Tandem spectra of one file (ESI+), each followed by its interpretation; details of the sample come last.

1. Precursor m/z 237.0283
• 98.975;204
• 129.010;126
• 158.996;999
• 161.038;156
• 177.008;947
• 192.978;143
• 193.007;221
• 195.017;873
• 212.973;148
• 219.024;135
Mass differences fit C2H4O2 to 177.008. tR 110 s.

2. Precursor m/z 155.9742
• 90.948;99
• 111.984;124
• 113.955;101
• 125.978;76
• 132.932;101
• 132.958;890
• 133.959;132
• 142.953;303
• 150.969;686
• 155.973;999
Reads as inorganic or metal-containing ion. tR 101 s.

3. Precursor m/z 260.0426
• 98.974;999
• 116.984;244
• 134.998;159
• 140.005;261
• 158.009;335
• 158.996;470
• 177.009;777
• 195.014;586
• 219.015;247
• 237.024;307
Reads as calcium adduct ion (CaC8H14NO6+). tR 97 s.

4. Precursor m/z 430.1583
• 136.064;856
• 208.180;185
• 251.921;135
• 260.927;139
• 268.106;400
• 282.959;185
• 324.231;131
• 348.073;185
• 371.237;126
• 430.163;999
Mass differences fit C6H10O5 to 268.106. tR 109 s.

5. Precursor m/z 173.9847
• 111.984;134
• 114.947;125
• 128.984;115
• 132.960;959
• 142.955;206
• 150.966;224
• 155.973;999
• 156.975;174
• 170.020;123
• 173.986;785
Ion formula probably C5H4NO4S+. This scan alone may not settle the call. tR 113 s.

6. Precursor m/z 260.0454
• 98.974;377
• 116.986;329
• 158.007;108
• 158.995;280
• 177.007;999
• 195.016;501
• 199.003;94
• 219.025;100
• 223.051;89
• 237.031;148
Reads as calcium adduct ion (CaC8H14NO6+). tR 96 s.

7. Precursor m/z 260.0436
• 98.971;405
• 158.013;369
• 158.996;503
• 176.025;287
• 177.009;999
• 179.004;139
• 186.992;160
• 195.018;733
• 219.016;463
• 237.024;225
Reads as calcium adduct ion (CaC8H14NO6+). This scan alone may not settle the call. tR 89 s.

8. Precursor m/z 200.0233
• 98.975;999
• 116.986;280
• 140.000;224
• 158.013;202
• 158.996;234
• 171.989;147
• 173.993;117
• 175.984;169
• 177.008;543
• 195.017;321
Reads as calcium adduct ion (CaC6H10NO4+). tR 104 s.

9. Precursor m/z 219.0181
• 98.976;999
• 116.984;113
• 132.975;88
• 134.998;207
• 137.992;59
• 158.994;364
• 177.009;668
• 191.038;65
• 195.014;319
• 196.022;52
Reads as metal adduct ion. tR 101 s.

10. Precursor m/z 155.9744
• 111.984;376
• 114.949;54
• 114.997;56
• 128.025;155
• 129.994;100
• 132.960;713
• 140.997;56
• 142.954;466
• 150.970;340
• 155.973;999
Reads as inorganic or metal-containing ion. tR 110 s.

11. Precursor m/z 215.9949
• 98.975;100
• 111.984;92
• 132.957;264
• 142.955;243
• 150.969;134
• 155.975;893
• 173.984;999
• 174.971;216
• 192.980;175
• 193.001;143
Reads as inorganic or metal-containing ion. tR 98 s.

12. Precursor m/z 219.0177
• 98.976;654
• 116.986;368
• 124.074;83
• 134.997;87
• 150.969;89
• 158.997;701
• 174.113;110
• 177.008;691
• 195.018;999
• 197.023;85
Reads as metal adduct ion. tR 114 s.

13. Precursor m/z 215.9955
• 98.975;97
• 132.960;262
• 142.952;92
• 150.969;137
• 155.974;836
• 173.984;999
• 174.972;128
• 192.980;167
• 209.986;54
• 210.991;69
Reads as inorganic or metal-containing ion. tR 96 s.

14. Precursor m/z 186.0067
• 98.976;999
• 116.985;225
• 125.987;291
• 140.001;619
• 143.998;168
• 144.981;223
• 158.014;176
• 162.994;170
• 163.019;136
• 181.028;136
Reads as calcium adduct ion (CaC6H7N2ONa+). tR 85 s.

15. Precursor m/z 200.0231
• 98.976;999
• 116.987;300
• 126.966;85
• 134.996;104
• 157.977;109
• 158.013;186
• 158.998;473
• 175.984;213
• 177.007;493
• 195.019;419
Reads as calcium adduct ion (CaC6H10NO4+). tR 107 s.

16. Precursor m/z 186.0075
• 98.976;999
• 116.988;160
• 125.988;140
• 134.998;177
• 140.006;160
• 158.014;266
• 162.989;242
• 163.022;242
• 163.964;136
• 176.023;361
Reads as calcium adduct ion (CaC6H7N2ONa+). This scan alone may not settle the call. tR 86 s.

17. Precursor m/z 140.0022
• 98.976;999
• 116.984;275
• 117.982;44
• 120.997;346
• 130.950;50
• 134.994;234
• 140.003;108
Reads as inorganic or metal-containing ion. tR 110 s.

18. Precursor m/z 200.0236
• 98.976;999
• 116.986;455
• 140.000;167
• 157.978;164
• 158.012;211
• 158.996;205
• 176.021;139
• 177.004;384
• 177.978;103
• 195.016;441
Reads as calcium adduct ion (CaC6H10NO4+). tR 103 s.

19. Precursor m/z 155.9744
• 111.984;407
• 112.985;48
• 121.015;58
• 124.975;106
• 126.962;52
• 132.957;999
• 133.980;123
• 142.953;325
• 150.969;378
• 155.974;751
Reads as inorganic or metal-containing ion. tR 112 s.

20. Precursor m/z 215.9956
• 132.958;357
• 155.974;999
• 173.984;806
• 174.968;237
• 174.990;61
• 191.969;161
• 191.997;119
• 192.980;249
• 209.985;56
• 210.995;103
Reads as inorganic or metal-containing ion. tR 97 s.

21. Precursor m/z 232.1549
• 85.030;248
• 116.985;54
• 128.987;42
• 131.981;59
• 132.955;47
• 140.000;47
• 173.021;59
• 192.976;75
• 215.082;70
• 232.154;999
The ion is C11H22NO4+. This scan alone may not settle the call. tR 81 s.

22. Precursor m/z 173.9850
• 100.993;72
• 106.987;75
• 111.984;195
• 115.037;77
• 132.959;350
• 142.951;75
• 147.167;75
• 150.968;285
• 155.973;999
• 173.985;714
Reads as inorganic or metal-containing ion. tR 79 s.

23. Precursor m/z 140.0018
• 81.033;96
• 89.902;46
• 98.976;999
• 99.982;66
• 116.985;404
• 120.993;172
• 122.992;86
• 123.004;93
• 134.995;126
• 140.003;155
Reads as inorganic or metal-containing ion. tR 108 s.

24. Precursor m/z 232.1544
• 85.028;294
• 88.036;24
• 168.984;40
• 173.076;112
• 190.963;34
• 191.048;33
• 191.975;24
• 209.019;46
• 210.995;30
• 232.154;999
The ion is C11H22NO4+. tR 115 s.

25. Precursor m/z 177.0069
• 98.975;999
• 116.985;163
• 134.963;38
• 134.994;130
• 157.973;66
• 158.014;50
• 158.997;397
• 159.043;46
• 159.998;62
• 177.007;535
Reads as inorganic or metal-containing ion. tR 103 s.

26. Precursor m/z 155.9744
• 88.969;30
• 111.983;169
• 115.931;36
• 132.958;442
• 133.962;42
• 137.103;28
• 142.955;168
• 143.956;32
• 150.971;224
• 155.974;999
Reads as inorganic or metal-containing ion. tR 111 s.

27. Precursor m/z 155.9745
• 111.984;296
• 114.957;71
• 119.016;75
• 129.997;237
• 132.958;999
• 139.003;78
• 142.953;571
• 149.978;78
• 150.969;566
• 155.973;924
Reads as inorganic or metal-containing ion. tR 106 s.

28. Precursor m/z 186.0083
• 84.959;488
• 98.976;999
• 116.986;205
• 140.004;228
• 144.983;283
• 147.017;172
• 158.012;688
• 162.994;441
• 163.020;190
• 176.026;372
Reads as calcium adduct ion (CaC6H7N2ONa+). tR 80 s.

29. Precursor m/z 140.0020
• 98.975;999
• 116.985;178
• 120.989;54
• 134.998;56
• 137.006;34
Reads as inorganic or metal-containing ion. tR 109 s.

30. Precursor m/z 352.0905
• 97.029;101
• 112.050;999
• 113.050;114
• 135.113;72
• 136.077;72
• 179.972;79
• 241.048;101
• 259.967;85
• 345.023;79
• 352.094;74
Ion formula probably C11H19N3O8P+. tR 85 s.
Chance of each structure for C11H18N3O8P [M+H]+: CCOP(=O)(O)OCC1OC(n2ccc(N)nc2=O)C(O)C1O, p=0.26; COP(=O)(OC)OCC1OC(n2ccc(N)nc2=O)C(O)C1O, p=0.07; CCOC1C(O)C(COP(=O)(O)O)OC1n1ccc(N)nc1=O, p=0.05; other, p=0.62

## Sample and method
Acquired on: maXis
Study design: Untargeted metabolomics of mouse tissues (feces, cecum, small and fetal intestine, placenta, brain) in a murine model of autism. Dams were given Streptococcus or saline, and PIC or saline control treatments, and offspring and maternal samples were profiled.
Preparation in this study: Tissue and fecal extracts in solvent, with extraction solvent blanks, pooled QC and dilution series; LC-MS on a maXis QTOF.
Run type: pooled QC
Data set: CalTech murine model autism study
